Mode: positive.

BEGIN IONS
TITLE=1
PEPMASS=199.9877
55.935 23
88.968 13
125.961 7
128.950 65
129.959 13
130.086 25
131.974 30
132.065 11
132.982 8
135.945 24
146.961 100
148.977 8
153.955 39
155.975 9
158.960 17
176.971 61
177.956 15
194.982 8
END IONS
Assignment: Likely inorganic or metal-containing ion. Estimated probability 0.80. It comes off at 264 s.

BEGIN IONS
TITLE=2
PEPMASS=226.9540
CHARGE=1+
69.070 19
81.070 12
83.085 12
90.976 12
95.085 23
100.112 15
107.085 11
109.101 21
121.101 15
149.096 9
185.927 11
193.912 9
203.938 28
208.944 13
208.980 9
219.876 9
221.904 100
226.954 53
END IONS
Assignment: Precursor loses H2O to 208.944. It comes off at 267 s.

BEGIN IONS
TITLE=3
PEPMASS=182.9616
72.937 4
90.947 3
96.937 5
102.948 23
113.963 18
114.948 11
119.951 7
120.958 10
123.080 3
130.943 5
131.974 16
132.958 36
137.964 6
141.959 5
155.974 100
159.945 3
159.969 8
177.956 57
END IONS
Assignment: Likely inorganic or metal-containing ion. Estimated probability 0.80. It comes off at 269 s.

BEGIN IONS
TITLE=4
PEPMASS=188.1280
55.054 8 C4H7+
55.935 15
67.054 6 C5H7+
79.054 6 C6H7+
83.085 17 C6H11+
93.069 6 C7H9+
97.101 32 C7H13+
107.085 33 C8H11+
123.945 8
124.112 13 C8H14N+
125.096 46 C8H13O+
135.080 21 C9H11O+
142.123 29 C8H16NO+
153.091 19 C9H13O2+
164.908 8
167.056 7
170.117 100 C9H16NO2+
182.953 9
END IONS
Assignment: [M+H]+ of C9H17NO3; best candidate, uncertain: 9-amino-9-oxononanoic acid, NC(=O)CCCCCCCC(=O)O. Estimated probability 0.50. It comes off at 281 s.
Structure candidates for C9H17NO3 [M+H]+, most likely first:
9-amino-9-oxononanoic acid, NC(=O)CCCCCCCC(=O)O (50%)
8-amino-7-oxononanoic acid, CC(N)C(=O)CCCCCC(=O)O (7%)
8-amino-2-methyl-8-oxooctanoic acid, CC(CCCCCC(N)=O)C(=O)O (5%)
other (38%)

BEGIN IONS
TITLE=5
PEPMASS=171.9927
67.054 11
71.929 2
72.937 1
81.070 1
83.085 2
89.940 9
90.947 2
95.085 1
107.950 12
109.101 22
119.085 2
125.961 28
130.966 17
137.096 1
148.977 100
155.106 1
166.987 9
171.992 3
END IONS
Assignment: Likely inorganic or metal-containing ion. Estimated probability 0.80. It comes off at 288 s.

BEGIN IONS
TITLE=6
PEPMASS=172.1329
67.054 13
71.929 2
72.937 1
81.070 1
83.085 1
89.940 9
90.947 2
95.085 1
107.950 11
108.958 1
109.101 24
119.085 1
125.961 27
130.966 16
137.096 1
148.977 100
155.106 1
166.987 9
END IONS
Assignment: Likely formula C9H14O2 ([M+NH4]+, ion C9H18NO2+). Some main peaks are unassigned, so the spectrum may be mixed. It comes off at 292 s.

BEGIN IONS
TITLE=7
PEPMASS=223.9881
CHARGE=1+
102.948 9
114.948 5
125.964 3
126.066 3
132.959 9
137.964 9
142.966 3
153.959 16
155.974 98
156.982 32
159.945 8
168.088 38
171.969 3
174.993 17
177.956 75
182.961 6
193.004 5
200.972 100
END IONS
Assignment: Likely inorganic or metal-containing ion. Estimated probability 0.80. It comes off at 296 s.

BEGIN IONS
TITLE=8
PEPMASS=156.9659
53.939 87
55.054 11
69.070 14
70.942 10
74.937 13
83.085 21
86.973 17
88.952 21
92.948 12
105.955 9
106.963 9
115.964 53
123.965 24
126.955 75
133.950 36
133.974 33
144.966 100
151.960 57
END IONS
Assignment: Likely inorganic or metal-containing ion. Estimated probability 0.80. It comes off at 296 s.

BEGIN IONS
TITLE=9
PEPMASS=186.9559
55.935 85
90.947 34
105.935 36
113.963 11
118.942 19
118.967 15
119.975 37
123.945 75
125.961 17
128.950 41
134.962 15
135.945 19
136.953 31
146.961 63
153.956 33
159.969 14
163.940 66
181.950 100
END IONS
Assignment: Likely inorganic or metal-containing ion. Estimated probability 0.80. It comes off at 297 s.

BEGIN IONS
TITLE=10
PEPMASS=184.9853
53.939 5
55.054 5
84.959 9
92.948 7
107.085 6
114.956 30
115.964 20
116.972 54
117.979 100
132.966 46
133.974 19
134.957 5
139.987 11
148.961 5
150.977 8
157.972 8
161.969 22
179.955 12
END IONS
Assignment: Likely inorganic or metal-containing ion. Estimated probability 0.80. It comes off at 298 s.

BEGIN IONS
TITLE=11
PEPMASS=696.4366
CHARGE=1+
87.044 16 C4H7O2+
89.059 100 C4H9O2+
100.981 2
107.070 3
117.053 2
131.070 5 C6H11O3+
133.086 51 C6H13O3+
175.097 2
177.112 15 C8H17O4+
221.137 2
END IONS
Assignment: Likely HO-PEG15-OH, OCCOCCOCCOCCOCCOCCOCCOCCOCCOCCOCCOCCOCCOCCOCCO (C30H62O16, [M+NH4]+). Estimated probability 0.89. It comes off at 301 s.
Structure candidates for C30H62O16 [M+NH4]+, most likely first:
HO-PEG15-OH, OCCOCCOCCOCCOCCOCCOCCOCCOCCOCCOCCOCCOCCOCCOCCO (89%)
other (11%)

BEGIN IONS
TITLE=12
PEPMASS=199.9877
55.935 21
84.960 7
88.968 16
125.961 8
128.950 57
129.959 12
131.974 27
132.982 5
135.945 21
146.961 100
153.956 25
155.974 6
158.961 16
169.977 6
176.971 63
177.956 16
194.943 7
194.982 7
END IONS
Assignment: Likely inorganic or metal-containing ion. Estimated probability 0.80. It comes off at 304 s.

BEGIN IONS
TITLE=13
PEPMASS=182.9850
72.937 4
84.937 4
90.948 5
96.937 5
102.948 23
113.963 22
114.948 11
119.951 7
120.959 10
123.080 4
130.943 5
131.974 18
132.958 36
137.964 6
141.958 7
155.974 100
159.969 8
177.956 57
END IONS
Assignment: Likely inorganic or metal-containing ion. Estimated probability 0.80. It comes off at 305 s.

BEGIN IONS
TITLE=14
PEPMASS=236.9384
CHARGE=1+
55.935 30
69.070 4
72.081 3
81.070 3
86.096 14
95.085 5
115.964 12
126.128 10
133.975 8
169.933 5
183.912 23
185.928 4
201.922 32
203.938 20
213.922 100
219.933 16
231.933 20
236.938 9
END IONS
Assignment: Likely inorganic or metal-containing ion. Estimated probability 0.80. It comes off at 305 s.

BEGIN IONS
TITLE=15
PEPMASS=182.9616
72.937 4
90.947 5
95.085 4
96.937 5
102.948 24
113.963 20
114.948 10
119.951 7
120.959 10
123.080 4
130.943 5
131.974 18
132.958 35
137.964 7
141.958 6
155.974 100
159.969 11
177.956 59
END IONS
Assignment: Likely inorganic or metal-containing ion. Estimated probability 0.80. It comes off at 309 s.

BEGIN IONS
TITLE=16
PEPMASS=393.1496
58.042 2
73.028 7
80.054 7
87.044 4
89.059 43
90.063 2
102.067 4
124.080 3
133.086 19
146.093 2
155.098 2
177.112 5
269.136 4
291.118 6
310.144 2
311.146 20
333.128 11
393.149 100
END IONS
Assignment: Likely Diacetylmorphine (Heroin), CC(=O)Oc1ccc2c3c1OC1C(OC(C)=O)C=CC4C(C2)N(C)CCC341 (C21H23NO5, [M+Na]+). What was isolated is the M+1 isotope of that ion. Estimated probability 0.71. It comes off at 313 s.

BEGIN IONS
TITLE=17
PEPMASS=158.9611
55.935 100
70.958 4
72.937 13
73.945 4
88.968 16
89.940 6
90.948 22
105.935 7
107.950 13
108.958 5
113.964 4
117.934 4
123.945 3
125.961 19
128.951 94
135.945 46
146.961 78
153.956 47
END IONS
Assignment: Likely inorganic or metal-containing ion. Estimated probability 0.80. It comes off at 313 s.

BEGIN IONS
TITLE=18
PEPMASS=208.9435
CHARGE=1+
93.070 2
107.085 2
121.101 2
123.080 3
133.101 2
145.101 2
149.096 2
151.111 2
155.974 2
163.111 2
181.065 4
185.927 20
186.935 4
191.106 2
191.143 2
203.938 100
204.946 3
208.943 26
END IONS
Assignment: Likely inorganic or metal-containing ion. Estimated probability 0.80. It comes off at 314 s.

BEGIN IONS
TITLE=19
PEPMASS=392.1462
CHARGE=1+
58.065 1
80.054 1
89.059 1
149.023 1 C8H5O3+
203.069 2 C12H11O3+
211.075 1 C14H11O2+
250.123 1
268.133 5 C17H18NO2+
290.115 7 C17H17NNaO2+
310.143 21 C19H20NO3+
332.125 12 C19H19NNaO3+
392.146 100 C21H23NNaO5+ precursor
END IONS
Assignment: Likely Diacetylmorphine (Heroin), CC(=O)Oc1ccc2c3c1OC1C(OC(C)=O)C=CC4C(C2)N(C)CCC341 (C21H23NO5, [M+Na]+). Class: Morphinans. Estimated probability 0.81. It comes off at 315 s.
Structure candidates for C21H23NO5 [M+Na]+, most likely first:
Diacetylmorphine (Heroin), CC(=O)Oc1ccc2c3c1OC1C(OC(C)=O)C=CC4C(C2)N(C)CCC341 (81%)
CC(=O)OC12CCC(=O)C3Oc4c(C)ccc5c4C31CCN(C(C)=O)C2C5 (6%)
COc1ccc2c3c1OC1C(OC(C)=O)=CCC4C(C2)N(C(C)=O)CCC314 (3%)
other (10%)

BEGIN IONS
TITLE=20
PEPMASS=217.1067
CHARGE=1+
55.054 11 C4H7+
83.049 16 C5H7O+
83.085 2
85.040 3
85.065 5 C5H9O+
87.044 3
89.023 3
89.060 19 C4H9O2+
101.060 17 C5H9O2+
111.044 55 C6H7O2+
127.075 5 C7H11O2+
129.054 24 C6H9O3+
142.122 2
147.065 2
155.070 100 C8H11O3+
173.080 82 C8H13O4+
199.096 8 C10H15O4+
217.106 66 C10H17O5+ precursor
END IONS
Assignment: Tentatively Lactone G (AA-DEG), O=C1CCCCC(=O)OCCOCCO1 or a related isomer (C10H16O5, [M+H]+). Estimated probability 0.62. It comes off at 317 s.
Structure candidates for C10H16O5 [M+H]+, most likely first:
Lactone G (AA-DEG), O=C1CCCCC(=O)OCCOCCO1 (41%)
other (59%)

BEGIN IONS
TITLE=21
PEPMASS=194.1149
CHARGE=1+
58.065 15 C3H8N+
59.073 1
64.900 1
84.960 1
93.070 1
107.049 1
108.961 1
113.964 1
131.974 1
135.044 44 C8H7O2+
135.117 1
141.970 2
142.978 1
149.059 2
170.973 2
194.117 100 C11H16NO2+ precursor
END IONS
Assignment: Likely formula C11H15NO2 ([M+H]+, ion C11H16NO2+). Estimated probability 0.86. It comes off at 319 s.
Structure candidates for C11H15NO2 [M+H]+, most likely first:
Butyl 4-aminobenzoate, CCCCOC(=O)c1ccc(N)cc1 (26%)
other (74%)

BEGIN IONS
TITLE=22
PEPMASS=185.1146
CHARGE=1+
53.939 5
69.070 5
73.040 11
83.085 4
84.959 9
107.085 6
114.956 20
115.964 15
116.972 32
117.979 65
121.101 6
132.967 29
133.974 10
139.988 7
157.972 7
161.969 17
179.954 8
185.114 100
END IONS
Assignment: Likely inorganic or metal-containing ion. A better scan would help confirm this. Estimated probability 0.78. It comes off at 323 s.

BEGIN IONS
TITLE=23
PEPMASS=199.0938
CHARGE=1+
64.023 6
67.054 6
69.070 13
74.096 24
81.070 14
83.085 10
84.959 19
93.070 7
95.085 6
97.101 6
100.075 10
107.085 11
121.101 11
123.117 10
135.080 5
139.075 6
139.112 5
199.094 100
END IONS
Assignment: Tentative composition C8H16NaO4+. It comes off at 326 s.

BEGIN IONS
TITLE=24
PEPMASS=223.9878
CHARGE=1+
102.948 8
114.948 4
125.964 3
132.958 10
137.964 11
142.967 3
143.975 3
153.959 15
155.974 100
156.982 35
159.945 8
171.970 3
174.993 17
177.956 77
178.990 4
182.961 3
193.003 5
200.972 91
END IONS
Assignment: Likely inorganic or metal-containing ion. Estimated probability 0.80. It comes off at 333 s.

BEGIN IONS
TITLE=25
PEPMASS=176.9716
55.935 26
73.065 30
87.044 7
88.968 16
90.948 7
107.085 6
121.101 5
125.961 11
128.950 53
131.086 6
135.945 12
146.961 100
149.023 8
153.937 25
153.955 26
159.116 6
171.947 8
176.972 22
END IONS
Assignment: Likely inorganic or metal-containing ion. Estimated probability 0.80. It comes off at 335 s.

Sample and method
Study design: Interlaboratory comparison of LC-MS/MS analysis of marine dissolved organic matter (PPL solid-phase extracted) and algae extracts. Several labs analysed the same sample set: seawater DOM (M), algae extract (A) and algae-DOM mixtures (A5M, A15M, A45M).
Method: laboratory 16
Run type: blank
Title: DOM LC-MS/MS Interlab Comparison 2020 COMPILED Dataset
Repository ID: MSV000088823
